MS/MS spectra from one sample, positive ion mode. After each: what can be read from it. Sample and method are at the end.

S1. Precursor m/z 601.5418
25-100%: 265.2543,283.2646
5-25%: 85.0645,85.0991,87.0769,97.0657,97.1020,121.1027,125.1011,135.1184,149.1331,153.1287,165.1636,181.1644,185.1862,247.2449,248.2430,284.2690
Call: Fragment formulas: 283.2646 C18H35O2+, 97.1020 C7H13+. Best ion formula, uncertain: C36H73O6+. RT = 5.4 min

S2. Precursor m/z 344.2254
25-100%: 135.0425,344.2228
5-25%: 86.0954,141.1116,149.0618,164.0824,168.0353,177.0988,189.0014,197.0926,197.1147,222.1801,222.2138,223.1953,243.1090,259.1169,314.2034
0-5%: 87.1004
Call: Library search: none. No confident formula. Small ions: 86.0954 C5H12N+. RT = 5.1 min

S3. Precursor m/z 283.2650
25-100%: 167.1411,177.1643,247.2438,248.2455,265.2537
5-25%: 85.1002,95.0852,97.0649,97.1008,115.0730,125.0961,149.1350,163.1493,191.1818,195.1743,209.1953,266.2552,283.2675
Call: Composition C18H35O2+; not identified further. A better scan would help confirm this. RT = 5.5 min

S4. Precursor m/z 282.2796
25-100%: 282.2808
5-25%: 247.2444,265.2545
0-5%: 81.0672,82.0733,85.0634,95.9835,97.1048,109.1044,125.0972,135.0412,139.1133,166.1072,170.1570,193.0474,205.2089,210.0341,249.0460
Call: Composition C18H36NO+; not identified further. A better scan would help confirm this. RT = 6.4 min

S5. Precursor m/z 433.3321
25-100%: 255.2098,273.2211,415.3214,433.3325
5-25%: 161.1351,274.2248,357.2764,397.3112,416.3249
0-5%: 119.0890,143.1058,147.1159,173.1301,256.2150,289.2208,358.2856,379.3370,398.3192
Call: Fragment formulas: 415.3214 C27H43O3+, 273.2211 C19H29O+, 255.2098 C19H27+. C27H45O4+; most likely C27H44O4 as [M+H]+. No structure assigned. RT = 5.3 min.
Possible structures for C27H44O4 [M+H]+ (probability): Barbourgenin, CC1C2C(CC3C4CCC5CC(O)CCC5(C)C4CCC32C)OC12CCC(CO)CO2: 0.09; CC1C2C(CC3C4CCC5CC(O)CCC5(C)C4CCC32C)OC12CCC(C)(O)CO2: 0.06; CC1COC(C2(O)OC3CC4C5CCC6CC(O)CCC6(C)C5CCC4(C)C3C2C)C1: 0.05; CC1COC2(OC3CC4C5CCC6CC(O)CCC6(C)C5CCC4(C)C3C2C)C(O)C1: 0.05; none of these: 0.75

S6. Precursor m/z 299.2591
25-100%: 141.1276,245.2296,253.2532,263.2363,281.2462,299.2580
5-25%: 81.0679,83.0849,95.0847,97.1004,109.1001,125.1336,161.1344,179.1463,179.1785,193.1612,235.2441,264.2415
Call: Fragments: 253.2532 C17H33O+, 141.1276 C9H17O+. C18H35O3+; most likely C18H34O3 as [M+H]+. No structure assigned. RT = 5.6 min.
Possible structures for C18H34O3 [M+H]+ (probability): 10-Oxooctadecanoic acid, CCCCCCCCC(=O)CCCCCCCCC(=O)O: 0.26; FA 18:1+1O, CCCCCCCCC1OC1CCCCCCCC(=O)O: 0.05; none of these: 0.69

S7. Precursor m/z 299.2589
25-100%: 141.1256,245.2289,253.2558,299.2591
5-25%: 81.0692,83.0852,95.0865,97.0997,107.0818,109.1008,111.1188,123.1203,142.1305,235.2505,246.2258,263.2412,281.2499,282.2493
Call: Composition C18H35O3+; not identified further. A better scan would help confirm this. RT = 5.6 min

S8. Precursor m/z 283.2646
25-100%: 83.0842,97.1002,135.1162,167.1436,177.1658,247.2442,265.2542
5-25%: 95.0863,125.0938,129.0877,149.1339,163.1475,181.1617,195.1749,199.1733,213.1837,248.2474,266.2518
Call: Composition C18H35O2+; not identified further. A better scan would help confirm this. RT = 5.4 min

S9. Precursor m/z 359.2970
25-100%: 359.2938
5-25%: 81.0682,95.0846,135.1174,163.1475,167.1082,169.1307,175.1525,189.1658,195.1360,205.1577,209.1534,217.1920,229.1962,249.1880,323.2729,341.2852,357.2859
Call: Fragment formulas: 341.2852 C24H37O+, 135.1174 C10H15+. Best ion formula, uncertain: C24H39O2+. RT = 5.1 min

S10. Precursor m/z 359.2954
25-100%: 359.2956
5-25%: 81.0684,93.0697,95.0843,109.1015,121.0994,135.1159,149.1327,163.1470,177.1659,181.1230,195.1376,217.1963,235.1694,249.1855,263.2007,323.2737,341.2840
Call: Fragment formulas: 341.2840 C24H37O+, 195.1376 C12H19O2+, 135.1159 C10H15+. Tentatively Lithocholic acid, CC(CCC(=O)O)C1CCC2C3CCC4CC(O)CCC4(C)C3CCC12C (C24H40O3, [M+H-H2O]+). Class: Steroids and steroid derivatives. RT = 5.2 min.
Possible structures for C24H40O3 [M+H-H2O]+ (probability): Lithocholic acid, CC(CCC(=O)O)C1CCC2C3CCC4CC(O)CCC4(C)C3CCC12C: 0.52; CC(CCC(=O)O)C1CCC2C3CCC4(O)CCCCC4(C)C3CCC12C: 0.04; CC(CCC(=O)O)C1CCC2C3CCC4CCCC(O)C4(C)C3CCC12C: 0.04; none of these: 0.40

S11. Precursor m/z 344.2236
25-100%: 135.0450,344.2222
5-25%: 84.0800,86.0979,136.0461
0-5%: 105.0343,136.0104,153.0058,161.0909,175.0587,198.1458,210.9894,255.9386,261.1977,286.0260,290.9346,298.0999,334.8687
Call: Peaks explained: 135.0450 C8H7O2+, 105.0343 C7H5O+, 84.0800 C5H10N+. C21H30NO3+; most likely C21H29NO3 as [M+H]+. No structure assigned. Class: Benzodioxoles. RT = 5.1 min.
Possible structures for C21H29NO3 [M+H]+ (probability): Piperolein B, O=C(CCCCCCC=Cc1ccc2c(c1)OCO2)N1CCCCC1: 0.23; none of these: 0.77

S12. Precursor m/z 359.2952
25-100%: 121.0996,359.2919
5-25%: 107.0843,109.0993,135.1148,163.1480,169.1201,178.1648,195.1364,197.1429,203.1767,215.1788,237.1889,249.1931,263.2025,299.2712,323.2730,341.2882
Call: Assigned ions: 215.1788 C16H23+, 195.1364 C12H19O2+, 163.1480 C12H19+. Composition C24H39O2+; not identified further. RT = 5.0 min

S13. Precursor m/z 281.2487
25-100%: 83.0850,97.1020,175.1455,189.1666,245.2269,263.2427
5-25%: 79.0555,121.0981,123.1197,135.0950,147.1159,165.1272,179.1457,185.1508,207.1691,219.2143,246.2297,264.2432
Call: Assigned ions: 245.2269 C18H29+, 165.1272 C11H17O+, 97.1020 C7H13+, 83.0850 C6H11+. Composition C18H33O2+; not identified further. Some main peaks are unassigned, so the spectrum may be mixed. RT = 6.5 min

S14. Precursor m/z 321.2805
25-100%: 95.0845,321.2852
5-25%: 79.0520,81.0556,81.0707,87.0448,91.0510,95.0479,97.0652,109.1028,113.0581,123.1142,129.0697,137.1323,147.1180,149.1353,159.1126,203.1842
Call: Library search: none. No confident formula. Small ions: 137.1323 C10H17+, 97.0652 C6H9O+, 87.0448 C4H7O2+, 81.0707 C6H9+. RT = 5.9 min

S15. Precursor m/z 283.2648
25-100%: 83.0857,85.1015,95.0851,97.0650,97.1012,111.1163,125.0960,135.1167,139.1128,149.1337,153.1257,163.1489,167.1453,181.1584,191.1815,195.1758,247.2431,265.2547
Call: Main product ions: 247.2431 C18H31+, 135.1167 C10H15+. Composition C18H35O2+; not identified further. Class: Fatty Acyls. RT = 5.4 min
